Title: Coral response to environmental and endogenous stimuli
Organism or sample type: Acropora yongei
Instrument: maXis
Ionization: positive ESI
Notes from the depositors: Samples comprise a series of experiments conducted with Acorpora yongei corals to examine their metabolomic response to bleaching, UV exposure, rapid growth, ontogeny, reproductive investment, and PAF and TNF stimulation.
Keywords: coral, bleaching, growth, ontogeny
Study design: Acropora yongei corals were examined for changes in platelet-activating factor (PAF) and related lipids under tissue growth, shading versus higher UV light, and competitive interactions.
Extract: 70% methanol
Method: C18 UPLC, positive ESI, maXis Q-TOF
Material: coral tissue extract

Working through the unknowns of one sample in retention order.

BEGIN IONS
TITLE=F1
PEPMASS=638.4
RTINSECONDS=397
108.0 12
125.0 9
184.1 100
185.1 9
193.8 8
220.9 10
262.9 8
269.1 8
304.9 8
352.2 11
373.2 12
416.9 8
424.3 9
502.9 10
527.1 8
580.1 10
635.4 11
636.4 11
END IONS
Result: A weak lead: PC 26:6, C34H56NO8P, [M+H]+.

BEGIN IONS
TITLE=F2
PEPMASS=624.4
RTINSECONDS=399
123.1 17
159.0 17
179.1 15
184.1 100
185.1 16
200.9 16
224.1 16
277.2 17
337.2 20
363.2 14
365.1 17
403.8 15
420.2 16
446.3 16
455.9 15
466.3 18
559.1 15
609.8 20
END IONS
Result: Ion formula probably C34H59NO7P+. A better scan would help confirm this.

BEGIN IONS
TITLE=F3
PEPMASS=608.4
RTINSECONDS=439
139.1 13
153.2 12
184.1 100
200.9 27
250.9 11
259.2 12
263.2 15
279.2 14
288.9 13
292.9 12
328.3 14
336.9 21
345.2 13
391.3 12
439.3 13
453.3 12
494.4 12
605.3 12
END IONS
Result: Ion formula probably C34H59NO6P+. A better scan would help confirm this.

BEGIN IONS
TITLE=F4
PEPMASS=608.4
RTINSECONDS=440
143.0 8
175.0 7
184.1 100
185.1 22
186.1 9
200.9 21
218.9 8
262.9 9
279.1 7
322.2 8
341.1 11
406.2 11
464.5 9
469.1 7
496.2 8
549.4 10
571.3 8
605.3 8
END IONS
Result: A weak lead: LPC 26:5, C34H60NO7P, [M+H-H2O]+. A better scan would help confirm this.

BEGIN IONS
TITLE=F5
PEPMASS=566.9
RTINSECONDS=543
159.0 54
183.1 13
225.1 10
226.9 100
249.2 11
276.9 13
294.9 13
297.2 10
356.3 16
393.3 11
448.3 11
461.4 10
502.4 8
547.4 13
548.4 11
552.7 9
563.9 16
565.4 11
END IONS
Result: Reads as inorganic or metal-containing ion. A better scan would help confirm this.

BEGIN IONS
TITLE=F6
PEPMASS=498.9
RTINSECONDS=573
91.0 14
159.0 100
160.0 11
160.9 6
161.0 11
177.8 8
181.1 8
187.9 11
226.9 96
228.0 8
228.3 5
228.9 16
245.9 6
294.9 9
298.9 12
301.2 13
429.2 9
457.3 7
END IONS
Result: Reads as inorganic or metal-containing ion.

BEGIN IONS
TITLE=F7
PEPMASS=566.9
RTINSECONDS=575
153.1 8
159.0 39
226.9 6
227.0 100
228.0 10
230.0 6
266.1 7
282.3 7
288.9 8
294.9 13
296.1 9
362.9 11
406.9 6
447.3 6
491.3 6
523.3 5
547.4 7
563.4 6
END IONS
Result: Reads as inorganic or metal-containing ion.

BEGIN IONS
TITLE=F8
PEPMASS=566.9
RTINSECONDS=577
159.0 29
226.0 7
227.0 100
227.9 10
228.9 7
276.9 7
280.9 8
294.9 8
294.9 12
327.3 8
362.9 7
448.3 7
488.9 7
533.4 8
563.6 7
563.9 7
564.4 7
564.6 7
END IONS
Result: Reads as inorganic or metal-containing ion. A better scan would help confirm this.

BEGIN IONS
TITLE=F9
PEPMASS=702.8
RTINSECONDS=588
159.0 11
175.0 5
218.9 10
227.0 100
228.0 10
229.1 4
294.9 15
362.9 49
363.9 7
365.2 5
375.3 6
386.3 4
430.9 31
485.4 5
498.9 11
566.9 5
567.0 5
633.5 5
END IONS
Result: Reads as salt cluster ion (C7H9N2O21Na9K+).

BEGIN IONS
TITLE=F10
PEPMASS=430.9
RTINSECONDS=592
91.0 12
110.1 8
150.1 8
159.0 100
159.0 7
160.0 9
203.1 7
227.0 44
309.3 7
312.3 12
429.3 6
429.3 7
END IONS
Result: Reads as inorganic or metal-containing ion.

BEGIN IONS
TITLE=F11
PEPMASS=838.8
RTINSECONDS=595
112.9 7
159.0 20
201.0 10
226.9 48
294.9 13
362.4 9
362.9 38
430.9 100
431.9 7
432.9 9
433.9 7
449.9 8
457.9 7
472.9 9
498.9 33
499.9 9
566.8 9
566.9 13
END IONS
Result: Reads as salt cluster ion (C9H11N2O25Na11K+). A better scan would help confirm this.

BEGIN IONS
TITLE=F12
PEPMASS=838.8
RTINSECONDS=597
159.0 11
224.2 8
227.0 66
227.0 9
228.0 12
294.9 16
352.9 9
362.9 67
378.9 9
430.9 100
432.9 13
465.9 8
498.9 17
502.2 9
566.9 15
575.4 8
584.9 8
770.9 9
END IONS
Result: Reads as salt cluster ion (C9H11N2O25Na11K+). A better scan would help confirm this.

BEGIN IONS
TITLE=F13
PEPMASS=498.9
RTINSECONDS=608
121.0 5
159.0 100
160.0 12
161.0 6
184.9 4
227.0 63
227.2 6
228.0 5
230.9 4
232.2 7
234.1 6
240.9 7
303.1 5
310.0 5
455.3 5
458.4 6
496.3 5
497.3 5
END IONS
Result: Reads as inorganic or metal-containing ion.

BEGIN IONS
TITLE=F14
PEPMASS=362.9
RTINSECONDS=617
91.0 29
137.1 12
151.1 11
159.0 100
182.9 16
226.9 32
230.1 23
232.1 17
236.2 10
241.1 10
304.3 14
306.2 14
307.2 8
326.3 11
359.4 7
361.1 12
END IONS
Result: Reads as inorganic or metal-containing ion. A better scan would help confirm this.

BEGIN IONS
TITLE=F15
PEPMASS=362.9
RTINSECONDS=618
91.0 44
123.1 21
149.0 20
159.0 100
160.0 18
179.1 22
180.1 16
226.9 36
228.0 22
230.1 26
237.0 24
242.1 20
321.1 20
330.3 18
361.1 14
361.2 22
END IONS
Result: Reads as inorganic or metal-containing ion. A better scan would help confirm this.
